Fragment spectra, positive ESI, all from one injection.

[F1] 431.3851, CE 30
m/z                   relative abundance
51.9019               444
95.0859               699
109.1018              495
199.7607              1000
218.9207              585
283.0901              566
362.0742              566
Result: Tentative composition C24H51N2O4+. A better scan would help confirm this. Much of the strong signal is not assigned to this ion. Retention time: 1.2 min.

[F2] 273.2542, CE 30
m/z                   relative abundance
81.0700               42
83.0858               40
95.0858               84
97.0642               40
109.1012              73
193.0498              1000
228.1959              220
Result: Composition C15H33N2O2+; not identified further. This ion alone may not settle the call. Retention time: 1.2 min.

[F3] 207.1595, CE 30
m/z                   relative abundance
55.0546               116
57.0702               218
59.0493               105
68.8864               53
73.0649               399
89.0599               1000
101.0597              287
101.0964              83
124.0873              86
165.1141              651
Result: [M+H]+ of C10H22O4; best candidate, uncertain: Triethylene glycol monobutyl ether, CCCCOCCOCCOCCO. Likely class: Organooxygen compounds. Retention time: 1.2 min.
Ranked candidates for C10H22O4 [M+H]+: 0.70 Triethylene glycol monobutyl ether, CCCCOCCOCCOCCO; 0.30 other
Peak formulas, by exact mass: m/z 55.0546 C4H7+ (loss of C6H16O4); m/z 57.0702 C4H9+ (loss of C6H14O4); m/z 59.0493 C3H7O+ (loss of C7H16O3); m/z 73.0649 C4H9O+ (loss of C6H14O3); m/z 89.0599 C4H9O2+ (loss of C6H14O2); m/z 101.0597 C5H9O2+ (loss of C5H14O2); m/z 101.0964 C6H13O+ (loss of C4H10O3)

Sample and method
Sample origin: Homo sapiens
MS platform: Thermo Q Exactive Plus Orbitrap
Material: jejunum lumen supernatant
Time: time point 8
Method: HILIC, positive mode
Sample: factor: Time point 8
Title: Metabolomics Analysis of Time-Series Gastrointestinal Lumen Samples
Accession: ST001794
